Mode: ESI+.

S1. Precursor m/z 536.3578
m/z=143.0334 | I=4 | ion=C6H7O4+
m/z=161.0439 | I=3 | ion=C6H9O5+
m/z=239.0575 | I=3 | ion=C14H9NO3+•
m/z=404.3150 | I=1
m/z=474.3199 | I=1 | ion=C28H44NO5+ (loss of C2H6O2)
m/z=482.3250 | I=1 | ion=C30H44NO4+ (loss of 3 H2O)
m/z=500.3357 | I=4 | ion=C30H46NO5+ (loss of 2 H2O)
m/z=501.3400 | I=1
m/z=518.3462 | I=19 | ion=C30H48NO6+ (loss of H2O)
m/z=519.1620 | I=1
m/z=519.3497 | I=6
m/z=536.3565 | I=100 | ion=C30H50NO7+ (precursor)
Result: Best ion formula, uncertain: C30H50NO7+. tR 5.7 min.
Ranked candidates for C30H49NO7 [M+H]+: CNCCC(C)C(C)C(O)C1OC2CC3(O)C4=CC(=O)C5CC(O)C(O)CC5(C)C4CCC3(C)C2C1(C)O 0.10; something else 0.90

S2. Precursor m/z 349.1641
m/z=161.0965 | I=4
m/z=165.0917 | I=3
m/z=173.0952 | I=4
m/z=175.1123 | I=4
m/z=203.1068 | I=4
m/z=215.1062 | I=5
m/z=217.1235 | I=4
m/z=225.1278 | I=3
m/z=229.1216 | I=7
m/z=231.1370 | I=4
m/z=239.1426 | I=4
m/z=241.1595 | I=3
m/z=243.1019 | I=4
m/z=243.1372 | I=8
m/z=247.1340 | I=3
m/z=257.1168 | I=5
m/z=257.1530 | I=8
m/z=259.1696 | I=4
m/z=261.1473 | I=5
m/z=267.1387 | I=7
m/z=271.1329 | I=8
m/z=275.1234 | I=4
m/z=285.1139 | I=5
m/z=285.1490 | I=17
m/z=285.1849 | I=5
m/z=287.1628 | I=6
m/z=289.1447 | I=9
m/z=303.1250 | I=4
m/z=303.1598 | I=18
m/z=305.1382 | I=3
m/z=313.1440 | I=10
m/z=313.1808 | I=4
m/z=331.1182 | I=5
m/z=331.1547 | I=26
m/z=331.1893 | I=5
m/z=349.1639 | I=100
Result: Composition C19H25O6+; not identified further. This scan alone may not settle the call. tR 5.7 min.

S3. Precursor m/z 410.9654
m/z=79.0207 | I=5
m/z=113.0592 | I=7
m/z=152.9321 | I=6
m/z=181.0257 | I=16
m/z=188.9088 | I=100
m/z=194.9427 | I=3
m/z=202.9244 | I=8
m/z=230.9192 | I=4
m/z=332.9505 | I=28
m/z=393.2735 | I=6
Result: Reads as inorganic or metal-containing ion. tR 5.7 min.

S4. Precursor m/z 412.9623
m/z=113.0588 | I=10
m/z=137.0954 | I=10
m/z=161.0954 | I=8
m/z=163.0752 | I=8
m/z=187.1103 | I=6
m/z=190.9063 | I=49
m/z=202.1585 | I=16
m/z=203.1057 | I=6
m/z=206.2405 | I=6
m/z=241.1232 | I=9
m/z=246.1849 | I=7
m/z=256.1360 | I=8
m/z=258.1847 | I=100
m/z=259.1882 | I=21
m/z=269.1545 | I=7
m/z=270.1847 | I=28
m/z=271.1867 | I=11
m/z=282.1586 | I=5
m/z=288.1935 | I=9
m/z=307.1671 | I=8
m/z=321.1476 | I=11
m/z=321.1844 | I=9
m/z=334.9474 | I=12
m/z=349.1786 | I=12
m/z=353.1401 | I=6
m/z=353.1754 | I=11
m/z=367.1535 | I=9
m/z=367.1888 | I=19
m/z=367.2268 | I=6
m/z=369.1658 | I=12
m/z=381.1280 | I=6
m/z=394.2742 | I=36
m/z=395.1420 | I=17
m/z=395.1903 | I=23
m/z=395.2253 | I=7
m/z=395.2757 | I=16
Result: Reads as inorganic or metal-containing ion. This scan alone may not settle the call. tR 5.7 min.

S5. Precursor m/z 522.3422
m/z=110.0959 | I=15 | ion=C7H12N+
m/z=358.1996 | I=5
m/z=430.3288 | I=3
m/z=448.3402 | I=15 | ion=C27H46NO4+ (loss of C2H2O3)
m/z=486.3205 | I=12 | ion=C29H44NO5+ (loss of 2 H2O)
m/z=504.3298 | I=72 | ion=C29H46NO6+ (loss of H2O)
m/z=522.3413 | I=100 | ion=C29H48NO7+ (precursor)
Result: C29H48NO7+; most likely C29H47NO7 as [M+H]+. No structure assigned. This scan alone may not settle the call. tR 5.8 min.

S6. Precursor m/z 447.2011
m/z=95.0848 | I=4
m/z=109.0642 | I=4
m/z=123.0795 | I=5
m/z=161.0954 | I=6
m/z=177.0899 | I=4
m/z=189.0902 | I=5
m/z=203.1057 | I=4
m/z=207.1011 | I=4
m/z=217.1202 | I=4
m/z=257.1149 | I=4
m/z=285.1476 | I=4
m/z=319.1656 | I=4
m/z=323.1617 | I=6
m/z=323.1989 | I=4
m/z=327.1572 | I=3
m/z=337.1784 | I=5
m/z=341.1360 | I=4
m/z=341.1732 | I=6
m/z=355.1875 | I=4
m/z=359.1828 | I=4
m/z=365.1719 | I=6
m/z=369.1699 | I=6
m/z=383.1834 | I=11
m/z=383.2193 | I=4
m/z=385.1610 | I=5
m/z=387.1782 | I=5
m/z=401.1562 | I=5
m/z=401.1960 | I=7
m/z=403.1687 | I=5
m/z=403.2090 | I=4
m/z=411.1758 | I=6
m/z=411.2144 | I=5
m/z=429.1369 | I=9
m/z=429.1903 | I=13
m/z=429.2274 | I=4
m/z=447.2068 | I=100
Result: Neutral losses: H2O to 429.1903, CO2 to 403.2090, C2H4O2 to 387.1782, CH2O2 + H2O to 383.1834. Small ions: 109.0642 C7H9O+, 95.0848 C7H11+. Formula: undetermined. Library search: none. tR 5.8 min.

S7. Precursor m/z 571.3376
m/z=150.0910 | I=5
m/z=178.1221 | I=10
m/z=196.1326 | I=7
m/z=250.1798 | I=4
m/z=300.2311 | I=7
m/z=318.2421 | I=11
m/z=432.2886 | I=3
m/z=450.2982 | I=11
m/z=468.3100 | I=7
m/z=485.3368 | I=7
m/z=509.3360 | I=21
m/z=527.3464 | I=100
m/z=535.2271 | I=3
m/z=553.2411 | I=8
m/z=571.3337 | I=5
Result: Neutral losses: CO2 to 527.3464. Small ions: 150.0910 C9H12NO+. Candidate ion formulas, none certain: C32H47N2O7+, score 0.47. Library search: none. tR 5.8 min.

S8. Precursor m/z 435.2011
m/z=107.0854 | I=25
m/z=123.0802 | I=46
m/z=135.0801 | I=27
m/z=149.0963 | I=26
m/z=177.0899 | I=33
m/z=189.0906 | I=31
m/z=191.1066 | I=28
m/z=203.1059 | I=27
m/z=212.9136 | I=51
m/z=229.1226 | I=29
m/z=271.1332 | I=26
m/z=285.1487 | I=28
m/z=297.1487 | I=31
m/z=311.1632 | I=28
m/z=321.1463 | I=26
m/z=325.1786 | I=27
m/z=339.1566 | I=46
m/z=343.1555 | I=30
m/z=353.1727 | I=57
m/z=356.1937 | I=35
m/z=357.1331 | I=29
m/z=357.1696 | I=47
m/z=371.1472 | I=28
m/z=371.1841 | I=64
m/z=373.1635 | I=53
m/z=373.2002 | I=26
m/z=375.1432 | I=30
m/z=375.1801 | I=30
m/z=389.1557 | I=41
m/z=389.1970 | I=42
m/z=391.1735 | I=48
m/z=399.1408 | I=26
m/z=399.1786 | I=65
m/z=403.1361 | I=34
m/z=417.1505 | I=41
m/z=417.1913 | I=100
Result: Neutral losses: 2 H2O to 399.1786, CH2O2 + H2O to 371.1841. Small ions: 135.0801 C9H11O+, 123.0802 C8H11O+, 107.0854 C8H11+. Formula: undetermined. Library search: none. tR 5.8 min.

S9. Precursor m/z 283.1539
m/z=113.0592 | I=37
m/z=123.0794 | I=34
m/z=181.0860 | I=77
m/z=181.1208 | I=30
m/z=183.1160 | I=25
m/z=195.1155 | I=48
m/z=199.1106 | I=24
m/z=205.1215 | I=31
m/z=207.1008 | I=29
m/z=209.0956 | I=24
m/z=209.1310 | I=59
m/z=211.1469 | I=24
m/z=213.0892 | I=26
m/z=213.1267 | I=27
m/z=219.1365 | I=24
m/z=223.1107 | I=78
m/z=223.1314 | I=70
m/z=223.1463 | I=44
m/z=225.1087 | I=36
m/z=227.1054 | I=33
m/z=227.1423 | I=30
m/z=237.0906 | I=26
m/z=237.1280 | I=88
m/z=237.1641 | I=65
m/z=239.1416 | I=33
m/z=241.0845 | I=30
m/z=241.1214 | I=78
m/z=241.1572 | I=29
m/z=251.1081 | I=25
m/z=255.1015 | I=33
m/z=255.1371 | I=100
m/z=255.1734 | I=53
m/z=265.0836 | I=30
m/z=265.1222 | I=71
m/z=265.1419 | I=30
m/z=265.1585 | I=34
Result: Best ion formula, uncertain: C15H23O5+. This scan alone may not settle the call. tR 5.8 min.

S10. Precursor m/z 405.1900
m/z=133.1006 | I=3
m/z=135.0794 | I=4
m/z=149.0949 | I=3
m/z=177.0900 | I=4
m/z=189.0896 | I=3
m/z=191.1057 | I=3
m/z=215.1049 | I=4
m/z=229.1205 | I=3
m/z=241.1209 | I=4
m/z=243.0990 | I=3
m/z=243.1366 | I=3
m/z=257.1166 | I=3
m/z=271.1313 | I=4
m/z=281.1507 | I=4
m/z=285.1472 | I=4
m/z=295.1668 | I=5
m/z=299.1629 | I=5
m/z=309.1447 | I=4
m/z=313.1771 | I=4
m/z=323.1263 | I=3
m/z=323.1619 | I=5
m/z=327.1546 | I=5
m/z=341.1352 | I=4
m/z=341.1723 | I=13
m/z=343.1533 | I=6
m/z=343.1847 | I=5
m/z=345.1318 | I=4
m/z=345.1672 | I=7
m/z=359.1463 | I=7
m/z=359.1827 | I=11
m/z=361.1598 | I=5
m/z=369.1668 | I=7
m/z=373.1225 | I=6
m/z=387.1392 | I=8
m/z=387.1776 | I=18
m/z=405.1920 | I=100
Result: Neutral losses: H2O to 387.1776, 2 H2O to 369.1668, CH2O2 to 359.1827, CH2O2 + H2O to 341.1723. Small ions: 133.1006 C10H13+. Candidate ion formulas, none certain: C17H30ClN4O5+, score 0.09. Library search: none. tR 5.9 min.

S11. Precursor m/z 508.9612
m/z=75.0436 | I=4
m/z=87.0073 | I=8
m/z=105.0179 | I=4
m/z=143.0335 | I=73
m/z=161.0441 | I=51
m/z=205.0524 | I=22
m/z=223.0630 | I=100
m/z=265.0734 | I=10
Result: Small ions: 161.0441 C6H9O5+, 143.0335 C6H7O4+, 87.0073 C3H3O3+. Formula: undetermined. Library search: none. tR 5.9 min.

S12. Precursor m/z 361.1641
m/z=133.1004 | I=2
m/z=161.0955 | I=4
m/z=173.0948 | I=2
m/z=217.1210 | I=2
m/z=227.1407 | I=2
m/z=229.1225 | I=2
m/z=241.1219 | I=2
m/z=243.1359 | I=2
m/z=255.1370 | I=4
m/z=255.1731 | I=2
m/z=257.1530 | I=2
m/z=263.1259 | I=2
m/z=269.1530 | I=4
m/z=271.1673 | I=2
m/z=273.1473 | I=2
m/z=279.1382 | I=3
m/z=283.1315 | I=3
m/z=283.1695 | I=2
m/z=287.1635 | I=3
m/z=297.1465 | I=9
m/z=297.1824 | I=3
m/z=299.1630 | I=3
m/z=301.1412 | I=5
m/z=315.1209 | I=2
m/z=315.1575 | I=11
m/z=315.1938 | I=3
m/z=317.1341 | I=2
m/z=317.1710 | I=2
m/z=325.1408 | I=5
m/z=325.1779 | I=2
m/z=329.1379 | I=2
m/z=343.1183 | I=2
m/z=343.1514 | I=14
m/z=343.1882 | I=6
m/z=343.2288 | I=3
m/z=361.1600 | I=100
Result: Neutral losses: H2O to 343.1514, CH2O2 to 315.1575, C2H4O2 to 301.1412, CH2O2 + H2O to 297.1465. Small ions: 133.1004 C10H13+. Candidate ion formulas, none certain: C12H29N2O8S+, score 0.18. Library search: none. tR 6.0 min.

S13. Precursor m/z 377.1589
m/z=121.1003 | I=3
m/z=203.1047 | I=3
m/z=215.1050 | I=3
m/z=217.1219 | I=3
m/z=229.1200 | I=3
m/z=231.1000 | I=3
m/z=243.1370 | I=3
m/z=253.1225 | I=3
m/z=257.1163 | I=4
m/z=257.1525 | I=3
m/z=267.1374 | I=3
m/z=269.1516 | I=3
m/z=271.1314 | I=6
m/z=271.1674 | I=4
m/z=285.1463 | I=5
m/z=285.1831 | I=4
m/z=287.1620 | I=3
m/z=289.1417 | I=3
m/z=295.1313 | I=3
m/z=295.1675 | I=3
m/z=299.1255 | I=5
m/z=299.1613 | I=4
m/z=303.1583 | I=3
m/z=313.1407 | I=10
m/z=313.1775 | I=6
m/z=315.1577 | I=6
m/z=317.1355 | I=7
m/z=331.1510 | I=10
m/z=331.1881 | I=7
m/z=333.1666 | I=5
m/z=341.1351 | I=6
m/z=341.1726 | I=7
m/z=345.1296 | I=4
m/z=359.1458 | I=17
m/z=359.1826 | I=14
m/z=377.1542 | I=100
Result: Neutral losses: CH2O2 + H2O to 313.1407, C2H2O3 to 303.1583, C6H10O4 to 231.1000, C6H10O5 to 215.1050. Small ions: 121.1003 C9H13+. Formula: undetermined. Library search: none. tR 6.0 min.

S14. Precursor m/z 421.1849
m/z=107.0857 | I=4 | ion=C8H11+
m/z=133.1015 | I=4 | ion=C10H13+
m/z=137.0592 | I=4 | ion=C8H9O2+
m/z=145.1012 | I=4 | ion=C11H13+
m/z=149.0960 | I=4 | ion=C10H13O+
m/z=151.0754 | I=4 | ion=C9H11O2+
m/z=165.0909 | I=5 | ion=C10H13O2+
m/z=191.1063 | I=4 | ion=C12H15O2+
m/z=219.1009 | I=4 | ion=C13H15O3+
m/z=243.1375 | I=5 | ion=C16H19O2+ (loss of C6H10O6)
m/z=273.1488 | I=4
m/z=283.1331 | I=4
m/z=283.1705 | I=5
m/z=287.1275 | I=4 | ion=C17H19O4+ (loss of C5H10O4)
m/z=297.1484 | I=5 | ion=C19H21O3+ (loss of C3H8O5)
m/z=311.1635 | I=7 | ion=C20H23O3+ (loss of C2H6O5)
m/z=315.1559 | I=6
m/z=325.1424 | I=4 | ion=C20H21O4+ (loss of C2H8O4)
m/z=329.1734 | I=4 | ion=C20H25O4+ (loss of C2H4O4)
m/z=339.1591 | I=5 | ion=C21H23O4+ (loss of CH6O4)
m/z=339.1967 | I=4
m/z=343.1552 | I=8
m/z=357.1693 | I=10 | ion=C21H25O5+ (loss of CH2O2 + H2O)
m/z=357.2053 | I=5
m/z=359.1824 | I=7
m/z=361.1650 | I=6
m/z=367.1530 | I=4 | ion=C22H23O5+ (loss of 3 H2O)
m/z=371.1492 | I=4
m/z=375.1791 | I=10 | ion=C21H27O6+ (loss of CH2O2)
m/z=377.1925 | I=7
m/z=385.1624 | I=8 | ion=C22H25O6+ (loss of 2 H2O)
m/z=385.2034 | I=7
m/z=389.1578 | I=6 | ion=C21H25O7+ (loss of CH4O)
m/z=403.1718 | I=15
m/z=403.2122 | I=6
m/z=421.1838 | I=100 | ion=C22H29O8+ (precursor)
Result: C22H29O8+; most likely C22H28O8 as [M+H]+. No structure assigned. tR 6.0 min.

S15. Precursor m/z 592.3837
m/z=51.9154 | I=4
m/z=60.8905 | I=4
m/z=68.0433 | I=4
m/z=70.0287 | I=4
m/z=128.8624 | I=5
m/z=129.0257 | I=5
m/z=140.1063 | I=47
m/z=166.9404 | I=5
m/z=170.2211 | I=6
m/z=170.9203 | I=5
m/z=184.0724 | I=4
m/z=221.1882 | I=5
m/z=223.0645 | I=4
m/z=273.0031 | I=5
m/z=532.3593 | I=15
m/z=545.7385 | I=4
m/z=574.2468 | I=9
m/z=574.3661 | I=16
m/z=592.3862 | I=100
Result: Small ions: 140.1063 C8H14NO+, 70.0287 C3H4NO+. Formula: undetermined. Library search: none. tR 6.0 min.

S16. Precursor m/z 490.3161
m/z=110.0959 | I=47 | ion=C7H12N+
m/z=111.0993 | I=9
m/z=231.0827 | I=5
m/z=416.3152 | I=18 | ion=C26H42NO3+ (loss of C2H2O3)
m/z=417.3171 | I=13
m/z=472.3042 | I=57 | ion=C28H42NO5+ (loss of H2O)
m/z=473.3072 | I=58
m/z=474.3102 | I=10
m/z=490.3142 | I=100 | ion=C28H44NO6+ (precursor)
Result: Best ion formula, uncertain: C28H44NO6+. tR 6.0 min.
Ranked candidates for C28H43NO6 [M+H]+: Borrelidin, CC1CC(C)CC(C)C(O)C(C#N)=CC=CCC(C2CCCC2C(=O)O)OC(=O)CC(O)C(C)C1 0.18; something else 0.82

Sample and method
Source given for the study: environmental samples
Instrument: LTQ Orbitrap Elite
Preparation in this study: Water extracted by PPL solid-phase extraction; aerosol collected on quartz fiber filters and extracted; LC-MS/MS in positive mode on LTQ Orbitrap Elite.
Study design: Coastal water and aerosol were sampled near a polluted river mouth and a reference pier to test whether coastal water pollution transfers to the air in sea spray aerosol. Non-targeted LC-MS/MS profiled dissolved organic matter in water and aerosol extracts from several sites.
Latitude and longitude as deposited: 32.87 N, 117.26 W
Extract: PPL solid-phase extraction
Material: seawater or river water
Setting: pier ocean water
Method: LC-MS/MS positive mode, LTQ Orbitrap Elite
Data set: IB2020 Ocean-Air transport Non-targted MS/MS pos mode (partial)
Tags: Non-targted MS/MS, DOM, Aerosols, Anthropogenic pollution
